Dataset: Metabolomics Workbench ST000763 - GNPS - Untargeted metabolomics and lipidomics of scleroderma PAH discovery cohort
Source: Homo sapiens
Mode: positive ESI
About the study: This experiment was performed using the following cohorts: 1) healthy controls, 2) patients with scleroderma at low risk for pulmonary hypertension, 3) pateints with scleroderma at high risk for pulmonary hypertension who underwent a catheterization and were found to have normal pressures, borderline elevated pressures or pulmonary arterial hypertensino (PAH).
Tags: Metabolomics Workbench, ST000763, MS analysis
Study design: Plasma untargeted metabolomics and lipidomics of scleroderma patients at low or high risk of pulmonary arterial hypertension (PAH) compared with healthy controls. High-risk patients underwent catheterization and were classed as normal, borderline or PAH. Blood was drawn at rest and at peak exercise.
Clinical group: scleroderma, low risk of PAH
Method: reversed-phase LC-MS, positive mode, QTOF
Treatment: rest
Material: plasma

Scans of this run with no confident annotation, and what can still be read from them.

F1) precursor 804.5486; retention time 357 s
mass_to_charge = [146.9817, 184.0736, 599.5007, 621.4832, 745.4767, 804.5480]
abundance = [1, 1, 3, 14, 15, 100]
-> C44H80NNaO8P+; most likely C44H80NO8P as [M+Na]+. No structure assigned. Class: Glycerophospholipids.
Peaks: 146.9817 C2H5NaO4P+; 745.4767 C41H71NaO8P+ (C3H9N lost); 804.5480 C44H80NNaO8P+ (precursor)

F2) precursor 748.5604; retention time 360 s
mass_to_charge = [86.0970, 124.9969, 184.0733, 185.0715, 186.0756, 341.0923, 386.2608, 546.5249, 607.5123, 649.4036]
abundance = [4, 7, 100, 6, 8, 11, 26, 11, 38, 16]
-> C44H79NO6P+; most likely C44H80NO7P as [M+H-H2O]+. No structure assigned.
Peaks: 86.0970 C5H12N+; 184.0733 C5H15NO4P+; 546.5249 C36H68NO2+; 607.5123 C41H67O3+ (C3H12NO3P lost)

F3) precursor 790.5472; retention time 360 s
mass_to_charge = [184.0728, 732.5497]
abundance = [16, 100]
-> Best ion formula, uncertain: C42H79NO10P+. What was isolated is the M+2 isotope of that ion.

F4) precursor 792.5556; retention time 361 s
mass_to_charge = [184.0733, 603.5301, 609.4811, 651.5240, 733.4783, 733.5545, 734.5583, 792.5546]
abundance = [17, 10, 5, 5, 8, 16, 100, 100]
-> Best ion formula, uncertain: C45H79NO8P+.

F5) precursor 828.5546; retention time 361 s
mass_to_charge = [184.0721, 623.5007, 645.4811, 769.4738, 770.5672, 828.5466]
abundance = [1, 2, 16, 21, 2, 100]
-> Composition C46H80NNaO8P+; not identified further.

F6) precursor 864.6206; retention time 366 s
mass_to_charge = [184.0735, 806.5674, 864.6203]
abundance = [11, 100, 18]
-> Best ion formula, uncertain: C46H88NO13+. What was isolated is the M+2 isotope of that ion.

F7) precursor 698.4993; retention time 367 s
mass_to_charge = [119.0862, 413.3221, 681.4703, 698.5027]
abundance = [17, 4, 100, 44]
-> Best ion formula, uncertain: C42H68NO7+.
Ranked candidates for C42H64O7 [M+NH4]+: CCCCCCCCCCCCCCCCCC(=O)OCC(O)C1OC(c2ccc(C)c(C)c2)OC2COC(c3ccc(C)c(C)c3)OC21: 14%; something else: 86%
Peaks: 119.0862 C9H11+; 681.4703 C42H65O7+ (NH3 lost); 698.5027 C42H68NO7+ (precursor)

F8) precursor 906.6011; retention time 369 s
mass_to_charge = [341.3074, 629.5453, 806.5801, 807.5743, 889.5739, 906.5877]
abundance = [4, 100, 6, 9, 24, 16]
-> Tentatively the lipid PI 38:3 (C47H85O13P, [M+NH4]+).
Peaks: 807.5743 C43H84O11P+ (C4H5NO2 lost)

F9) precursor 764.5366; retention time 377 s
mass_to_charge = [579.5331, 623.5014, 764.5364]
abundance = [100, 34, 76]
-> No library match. No confident formula.

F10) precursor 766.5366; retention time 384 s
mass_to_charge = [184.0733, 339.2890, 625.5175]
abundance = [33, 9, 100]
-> Composition C43H77NO8P+; not identified further.

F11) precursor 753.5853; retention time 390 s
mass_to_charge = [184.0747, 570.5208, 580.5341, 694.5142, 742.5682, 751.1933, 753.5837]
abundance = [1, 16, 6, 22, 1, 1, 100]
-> C41H83N2NaO6P+; most likely C41H83N2O6P as [M+Na]+. No structure assigned. Class: Sphingolipids.
Peaks: 184.0747 C5H15NO4P+; 570.5208 C36H69NNaO2+ (C5H14NO4P lost); 694.5142 C38H74NNaO6P+ (C3H9N lost); 753.5837 C41H83N2NaO6P+ (precursor)

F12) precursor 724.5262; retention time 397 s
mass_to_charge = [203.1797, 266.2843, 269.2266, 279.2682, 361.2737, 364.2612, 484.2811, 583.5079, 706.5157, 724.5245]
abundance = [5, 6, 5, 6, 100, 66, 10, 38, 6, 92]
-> Tentatively the lipid PE O-36:5 (C41H74NO7P, [M+H]+).
Peaks: 203.1797 C15H23+; 266.2843 C18H36N+; 269.2266 C20H29+; 279.2682 C19H35O+; 361.2737 C23H37O3+; 364.2612 C18H39NO4P+; 484.2811 C25H43NO6P+; 583.5079 C39H67O3+ (C2H8NO4P lost); 706.5157 C41H73NO6P+ (H2O lost); 724.5245 C41H75NO7P+ (precursor)

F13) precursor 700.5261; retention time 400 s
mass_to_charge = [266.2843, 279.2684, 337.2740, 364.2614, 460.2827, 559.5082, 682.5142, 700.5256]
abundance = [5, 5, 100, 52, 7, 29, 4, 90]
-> Tentatively the lipid PE O-34:3 (C39H74NO7P, [M+H]+).
Peaks: 266.2843 C18H36N+; 279.2684 C19H35O+; 337.2740 C21H37O3+; 364.2614 C18H39NO4P+; 460.2827 C23H43NO6P+; 559.5082 C37H67O3+ (C2H8NO4P lost); 682.5142 C39H73NO6P+ (H2O lost); 700.5256 C39H75NO7P+ (precursor)

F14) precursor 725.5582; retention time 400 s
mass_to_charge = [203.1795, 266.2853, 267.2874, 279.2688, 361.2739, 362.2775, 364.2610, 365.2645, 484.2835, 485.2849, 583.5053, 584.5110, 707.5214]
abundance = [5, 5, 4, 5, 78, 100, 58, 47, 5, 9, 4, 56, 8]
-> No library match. Formula candidates: C41H78N2O6P+ 0.19.

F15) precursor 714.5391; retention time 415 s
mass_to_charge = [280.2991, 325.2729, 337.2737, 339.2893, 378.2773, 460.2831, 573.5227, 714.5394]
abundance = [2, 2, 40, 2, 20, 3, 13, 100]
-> Best ion formula, uncertain: C40H77NO7P+.
Peaks: 280.2991 C19H38N+; 325.2729 C20H37O3+; 337.2737 C21H37O3+; 339.2893 C21H39O3+; 378.2773 C19H41NO4P+; 460.2831 C23H43NO6P+; 573.5227 C38H69O3+ (C2H8NO4P lost); 714.5394 C40H77NO7P+ (precursor)

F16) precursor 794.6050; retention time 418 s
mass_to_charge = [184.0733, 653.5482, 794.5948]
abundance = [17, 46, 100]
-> Tentatively the lipid PC O-38:5 (C46H84NO7P, [M+H]+).
Peaks: 184.0733 C5H15NO4P+

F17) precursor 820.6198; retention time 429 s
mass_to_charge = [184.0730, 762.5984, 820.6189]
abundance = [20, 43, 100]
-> Best ion formula, uncertain: C48H87NO7P+. A better scan would help confirm this.

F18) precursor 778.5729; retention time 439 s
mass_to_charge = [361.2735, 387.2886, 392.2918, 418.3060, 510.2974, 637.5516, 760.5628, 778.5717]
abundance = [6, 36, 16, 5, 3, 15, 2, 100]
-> Tentatively the lipid PE O-40:6 (C45H80NO7P, [M+H]+).
Peaks: 361.2735 C23H37O3+; 387.2886 C25H39O3+; 392.2918 C20H43NO4P+; 418.3060 C26H42O4+•; 510.2974 C27H45NO6P+; 760.5628 C45H79NO6P+ (H2O lost); 778.5717 C45H81NO7P+ (precursor)

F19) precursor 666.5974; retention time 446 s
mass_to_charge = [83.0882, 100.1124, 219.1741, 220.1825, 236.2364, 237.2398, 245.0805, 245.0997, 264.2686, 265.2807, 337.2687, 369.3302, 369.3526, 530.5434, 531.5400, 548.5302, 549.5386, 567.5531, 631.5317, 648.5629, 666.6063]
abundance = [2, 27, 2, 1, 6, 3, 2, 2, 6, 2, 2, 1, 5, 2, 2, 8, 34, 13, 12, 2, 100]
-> Best ion formula, uncertain: C41H80NO5+. A better scan would help confirm this.
Peaks: 219.1741 C15H23O+; 236.2364 C16H30N+; 264.2686 C18H34N+; 548.5302 C40H68+•; 549.5386 C40H69+ (CH11NO5 lost); 567.5531 C40H71O+ (CH9NO4 lost); 666.6063 C41H80NO5+ (precursor)
